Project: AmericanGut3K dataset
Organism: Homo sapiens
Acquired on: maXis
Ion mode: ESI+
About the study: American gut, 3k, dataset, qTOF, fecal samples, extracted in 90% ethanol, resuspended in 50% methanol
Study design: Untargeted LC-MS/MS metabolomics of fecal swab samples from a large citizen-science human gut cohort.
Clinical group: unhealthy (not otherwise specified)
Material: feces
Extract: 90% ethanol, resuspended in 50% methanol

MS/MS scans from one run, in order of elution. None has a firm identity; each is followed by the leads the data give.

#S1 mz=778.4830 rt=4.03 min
{"mz": [89.0595,105.0737,125.0956,133.0811,178.1122,182.9365,215.1272,259.1510,303.1762,371.1125,435.2582,444.2358,461.2843,462.1666,479.2975,558.6228,595.3326,605.9528,642.5674,678.2730,719.2321,778.4747], "abundance": [12,8,7,7,7,7,100,22,22,8,8,8,8,7,7,7,8,7,7,8,8,66], "assignment": ["C4H9O2+","","C8H13O+","","","","C11H19O4+","","","C20H19O7+","","","","","","","","","","","","C35H72NO17+ precursor"]}
Assignment: C35H72NO17+; most likely C35H68O17 as [M+NH4]+. No structure assigned. A better scan would help confirm this. Estimated probability 0.88.
Ranked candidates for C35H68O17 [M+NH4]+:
O=C(O)CCCCCCCC(=O)OCCOCCOCCOCCOCCOCCOCCOCCOCCOCCOCCOCCOCCO (in silico) (0.16)
other (0.84)

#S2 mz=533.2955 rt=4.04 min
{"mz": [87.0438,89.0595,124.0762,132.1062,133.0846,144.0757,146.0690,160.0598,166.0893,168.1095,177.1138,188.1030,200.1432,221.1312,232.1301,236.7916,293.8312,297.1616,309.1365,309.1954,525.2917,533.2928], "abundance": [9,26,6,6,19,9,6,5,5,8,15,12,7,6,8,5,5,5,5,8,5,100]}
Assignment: Ion formula probably C26H45O11+. A better scan would help confirm this.

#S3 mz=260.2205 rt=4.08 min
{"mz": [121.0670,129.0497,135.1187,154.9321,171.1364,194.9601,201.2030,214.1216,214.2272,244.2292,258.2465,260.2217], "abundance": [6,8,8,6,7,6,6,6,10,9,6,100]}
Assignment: Ion formula probably C14H30NO3+. A better scan would help confirm this.
